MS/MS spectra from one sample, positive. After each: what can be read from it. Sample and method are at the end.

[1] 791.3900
70.066	100	C4H8N+
86.097	74	C5H12N+
183.150	53	C10H19N2O+
120.081	30	C8H10N+
72.081	29	C4H10N+
173.093	28	C7H13N2O3+
211.145	26	C11H19N2O2+
186.124	18	C8H16N3O2+
136.076	16	C8H10NO+
265.119	12	C13H17N2O4+
185.165	11	C10H21N2O+
293.114	10	C14H17N2O5+
578.284	10	C27H40N5O9+
197.129	10	C10H17N2O2+
84.045	10	C4H6NO+
110.071	10	C5H8N3+
84.081	9	C5H10N+
102.055	9	C4H8NO2+
173.129	9	C8H17N2O2+
187.071	8	C7H11N2O4+
129.102	8
201.124	8	C9H17N2O3+
ID: Ion C36H55N8O12+, likely [M+H]+ of C36H54N8O12; structure open. Class: Polypeptides. Estimated probability 0.80. Observed at 2.7 min.

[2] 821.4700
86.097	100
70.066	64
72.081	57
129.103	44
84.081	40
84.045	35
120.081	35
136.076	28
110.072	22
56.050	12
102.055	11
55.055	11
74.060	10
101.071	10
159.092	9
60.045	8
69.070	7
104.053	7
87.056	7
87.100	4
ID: By mass alone: 159.092 C10H11N2+, 136.076 C8H10NO+, 120.081 C8H10N+, 110.072 C5H8N3+, 102.055 C4H8NO2+, 101.071 C4H9N2O+, 87.056 C3H7N2O+, 86.097 C5H12N+, 84.081 C5H10N+, 84.045 C4H6NO+, 74.060 C3H8NO+, 72.081 C4H10N+, 70.066 C4H8N+, 69.070 C5H9+, 60.045 C2H6NO+, 56.050 C3H6N+, 55.055 C4H7+. Commonly read as 136.076 (tyrosine immonium), 120.081 (phenylalanine immonium), 110.072 (histidine immonium), though other structures fit. Formula: undetermined. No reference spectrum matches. Observed at 4.9 min.

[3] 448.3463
126.022	100	C2H8NO3S+
186.968	24
155.011	11
57.070	6	C4H9+
204.980	6
183.042	5
168.958	5
98.985	4
ID: Ion C24H50NO4S+, likely [M+H]+ of C24H49NO4S; structure open. Estimated probability 0.76. Observed at 7.8 min.
Candidates for C24H49NO4S [M+H]+, with the chance of each: N-docosanoyltaurine, CCCCCCCCCCCCCCCCCCCCCC(=O)NCCS(=O)(=O)O, p=0.48; other, p=0.52

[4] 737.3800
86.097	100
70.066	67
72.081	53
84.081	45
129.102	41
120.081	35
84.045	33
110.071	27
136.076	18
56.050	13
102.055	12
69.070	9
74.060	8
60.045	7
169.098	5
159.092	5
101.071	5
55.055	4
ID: By mass alone: 136.076 C8H10NO+, 120.081 C8H10N+, 110.071 C5H8N3+, 102.055 C4H8NO2+, 86.097 C5H12N+, 84.081 C5H10N+, 84.045 C4H6NO+, 74.060 C3H8NO+, 72.081 C4H10N+, 70.066 C4H8N+, 69.070 C5H9+, 60.045 C2H6NO+, 56.050 C3H6N+. Commonly read as 136.076 (tyrosine immonium), 120.081 (phenylalanine immonium), 110.071 (histidine immonium), though other structures fit. Formula: undetermined. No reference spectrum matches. Observed at 4.5 min.

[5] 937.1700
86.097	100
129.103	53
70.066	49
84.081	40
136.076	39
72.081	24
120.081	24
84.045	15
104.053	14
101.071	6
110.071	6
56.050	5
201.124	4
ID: By mass alone: 136.076 C8H10NO+, 120.081 C8H10N+, 110.071 C5H8N3+, 101.071 C4H9N2O+, 86.097 C5H12N+, 84.081 C5H10N+, 84.045 C4H6NO+, 72.081 C4H10N+, 70.066 C4H8N+, 56.050 C3H6N+. Commonly read as 136.076 (tyrosine immonium), 120.081 (phenylalanine immonium), 86.097 (leucine or isoleucine immonium), though other structures fit. Formula: undetermined. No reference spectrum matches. Observed at 4.2 min.

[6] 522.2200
70.066	100	C4H8N+
86.097	50	C5H12N+
129.103	40
72.081	36	C4H10N+
159.092	30	C10H11N2+
102.055	30	C4H8NO2+
120.081	29	C8H10N+
84.081	25	C5H10N+
245.113	25	C10H17N2O5+
84.045	24	C4H6NO+
104.053	15
110.072	13	C5H8N3+
143.082	12	C6H11N2O2+
187.109	11	C8H15N2O3+
60.045	10	C2H6NO+
106.050	8	C3H8NO3+
56.050	8	C3H6N+
159.079	8
101.071	8	C4H9N2O+
274.141	7	C11H20N3O5+
256.129	7
147.078	6	C5H11N2O3+
ID: Best ion formula, uncertain: C23H32N5O9+. Another ion of the same compound would help confirm this. Estimated probability 0.76. Observed at 1.4 min.

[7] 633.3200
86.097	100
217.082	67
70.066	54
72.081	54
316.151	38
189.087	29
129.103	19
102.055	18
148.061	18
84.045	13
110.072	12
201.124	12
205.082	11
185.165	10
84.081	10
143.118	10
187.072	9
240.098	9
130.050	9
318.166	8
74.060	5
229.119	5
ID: By mass alone: 143.118 C7H15N2O+, 130.050 C5H8NO3+, 110.072 C5H8N3+, 102.055 C4H8NO2+, 86.097 C5H12N+, 84.081 C5H10N+, 84.045 C4H6NO+, 74.060 C3H8NO+, 72.081 C4H10N+, 70.066 C4H8N+. Commonly read as 86.097 (leucine or isoleucine immonium), 70.066 (proline immonium), though other structures fit. Formula: undetermined. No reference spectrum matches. Observed at 2.0 min.

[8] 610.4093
425.399	100	C27H53O3+
88.039	69	C3H6NO2+
106.050	50	C3H8NO3+
155.011	48	C3H8O5P+
71.086	15	C5H11+
98.984	13	H4O4P+
184.073	12	C5H15NO4P+
438.394	12	C27H52NO3+
60.045	10	C2H6NO+
95.086	10	C7H11+
311.667	9
147.193	9
57.071	9	C4H9+
104.107	8	C5H14NO+
173.021	8	C3H10O6P+
559.555	8
503.661	8
254.855	8
295.740	7
225.989	7
69.070	6	C5H9+
57.006	5
ID: Tentatively the lipid LPS 24:0 (C30H60NO9P, [M+H]+). Estimated probability 0.65. Observed at 8.3 min.

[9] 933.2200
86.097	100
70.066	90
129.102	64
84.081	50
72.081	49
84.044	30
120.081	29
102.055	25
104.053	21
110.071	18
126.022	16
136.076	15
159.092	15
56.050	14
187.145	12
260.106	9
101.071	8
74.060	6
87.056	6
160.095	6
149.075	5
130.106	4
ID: By mass alone: 159.092 C10H11N2+, 136.076 C8H10NO+, 120.081 C8H10N+, 110.071 C5H8N3+, 102.055 C4H8NO2+, 101.071 C4H9N2O+, 87.056 C3H7N2O+, 86.097 C5H12N+, 84.081 C5H10N+, 84.044 C4H6NO+, 74.060 C3H8NO+, 72.081 C4H10N+, 70.066 C4H8N+, 56.050 C3H6N+. Commonly read as 120.081 (phenylalanine immonium), 110.071 (histidine immonium), 86.097 (leucine or isoleucine immonium), though other structures fit. Formula: undetermined. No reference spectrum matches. Observed at 3.9 min.

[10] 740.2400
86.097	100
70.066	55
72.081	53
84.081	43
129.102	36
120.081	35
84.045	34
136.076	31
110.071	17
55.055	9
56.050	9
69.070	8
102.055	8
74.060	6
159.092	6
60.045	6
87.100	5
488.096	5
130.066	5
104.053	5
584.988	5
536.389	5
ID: By mass alone: 159.092 C10H11N2+, 136.076 C8H10NO+, 130.066 C9H8N+, 120.081 C8H10N+, 110.071 C5H8N3+, 102.055 C4H8NO2+, 86.097 C5H12N+, 84.081 C5H10N+, 84.045 C4H6NO+, 74.060 C3H8NO+, 72.081 C4H10N+, 70.066 C4H8N+, 69.070 C5H9+, 60.045 C2H6NO+, 56.050 C3H6N+, 55.055 C4H7+. Commonly read as 136.076 (tyrosine immonium), 120.081 (phenylalanine immonium), 110.071 (histidine immonium), though other structures fit. Formula: undetermined. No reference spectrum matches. Observed at 5.8 min.

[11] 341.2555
84.081	100	C5H10N+
86.097	98	C5H12N+
70.066	87	C4H8N+
129.103	61
110.072	61	C5H8N3+
156.077	57	C6H10N3O2+
72.081	46	C4H10N+
196.145	45	C10H18N3O+
183.149	37	C10H19N2O+
182.129	36	C9H16N3O+
83.061	27	C4H7N2+
84.045	22	C4H6NO+
323.245	19	C17H31N4O2+ (H2O lost)
116.071	18	C5H10NO2+
341.257	18	precursor
197.165	16	C11H21N2O+
159.092	15	C10H11N2+
226.156	15	C11H20N3O2+
120.081	15	C8H10N+
170.060	15	C11H8NO+
224.177	14
313.262	13	C16H33N4O2+ (CO lost)
ID: Best ion formula, uncertain: C17H33N4O3+. Estimated probability 0.88. Observed at 1.6 min.

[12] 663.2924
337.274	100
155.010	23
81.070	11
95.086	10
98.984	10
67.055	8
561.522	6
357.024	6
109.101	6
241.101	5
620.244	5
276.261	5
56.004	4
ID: By mass alone: 109.101 C8H13+, 95.086 C7H11+, 81.070 C6H9+, 67.055 C5H7+. Formula candidates: C39H44NaO8+ 0.14. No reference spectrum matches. Observed at 7.2 min.

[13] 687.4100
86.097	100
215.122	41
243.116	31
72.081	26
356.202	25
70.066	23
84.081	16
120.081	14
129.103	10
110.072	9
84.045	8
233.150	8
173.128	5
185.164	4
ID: By mass alone: 120.081 C8H10N+, 86.097 C5H12N+, 84.081 C5H10N+, 84.045 C4H6NO+, 72.081 C4H10N+, 70.066 C4H8N+. Commonly read as 86.097 (leucine or isoleucine immonium), 84.081 (lysine or pipecolate immonium), 70.066 (proline immonium), though other structures fit. Formula: undetermined. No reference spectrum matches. Observed at 4.4 min.

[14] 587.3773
86.097	100	C5H12N+
70.066	69	C4H8N+
84.081	63	C5H10N+
169.098	35	C8H13N2O2+
129.103	29
187.108	23	C8H15N2O3+
244.130	16	C10H18N3O4+
72.081	15	C4H10N+
587.381	12	precursor
282.182	11	C14H24N3O3+
212.104	10	C9H14N3O3+
110.072	9	C5H8N3+
141.103	9	C7H13N2O+
84.045	5	C4H6NO+
183.150	5	C10H19N2O+
201.124	5	C9H17N2O3+
157.134	5	C8H17N2O+
101.071	5	C4H9N2O+
147.077	5	C5H11N2O3+
147.114	4	C6H15N2O2+
112.087	4	C5H10N3+
ID: Best ion formula, uncertain: C27H51N6O8+. Estimated probability 0.56. Observed at 1.9 min.

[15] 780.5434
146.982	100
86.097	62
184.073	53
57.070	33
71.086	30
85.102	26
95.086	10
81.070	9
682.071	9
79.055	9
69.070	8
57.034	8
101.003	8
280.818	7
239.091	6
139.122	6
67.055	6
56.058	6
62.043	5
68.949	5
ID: By mass alone: 95.086 C7H11+, 86.097 C5H12N+, 85.102 C6H13+, 81.070 C6H9+, 79.055 C6H7+, 71.086 C5H11+, 69.070 C5H9+, 67.055 C5H7+, 57.070 C4H9+, 57.034 C3H5O+. Formula: undetermined. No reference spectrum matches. Observed at 8.6 min.

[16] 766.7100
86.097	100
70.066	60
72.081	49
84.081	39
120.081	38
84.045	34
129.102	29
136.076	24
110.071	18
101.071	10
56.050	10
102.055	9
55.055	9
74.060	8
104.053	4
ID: By mass alone: 136.076 C8H10NO+, 120.081 C8H10N+, 110.071 C5H8N3+, 102.055 C4H8NO2+, 101.071 C4H9N2O+, 86.097 C5H12N+, 84.081 C5H10N+, 84.045 C4H6NO+, 74.060 C3H8NO+, 72.081 C4H10N+, 70.066 C4H8N+, 56.050 C3H6N+, 55.055 C4H7+. Commonly read as 136.076 (tyrosine immonium), 120.081 (phenylalanine immonium), 110.071 (histidine immonium), though other structures fit. Formula: undetermined. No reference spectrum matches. Observed at 4.6 min.

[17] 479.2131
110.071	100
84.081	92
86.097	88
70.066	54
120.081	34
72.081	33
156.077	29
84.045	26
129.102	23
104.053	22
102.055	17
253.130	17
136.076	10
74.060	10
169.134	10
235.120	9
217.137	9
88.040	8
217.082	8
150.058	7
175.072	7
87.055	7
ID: By mass alone: 169.134 C9H17N2O+, 156.077 C6H10N3O2+, 136.076 C8H10NO+, 120.081 C8H10N+, 110.071 C5H8N3+, 102.055 C4H8NO2+, 88.040 C3H6NO2+, 87.055 C3H7N2O+, 86.097 C5H12N+, 84.081 C5H10N+, 84.045 C4H6NO+, 74.060 C3H8NO+, 72.081 C4H10N+, 70.066 C4H8N+. Commonly read as 120.081 (phenylalanine immonium), 110.071 (histidine immonium), 86.097 (leucine or isoleucine immonium), though other structures fit. Formula: undetermined. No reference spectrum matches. Observed at 1.4 min.

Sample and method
Sample origin: Mus musculus
Acquired on: Q Exactive
Extract: methanol-water (1:1)
Method: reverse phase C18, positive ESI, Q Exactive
Material: duodenum
Project: ABX 3D Mouse Plates 1-16
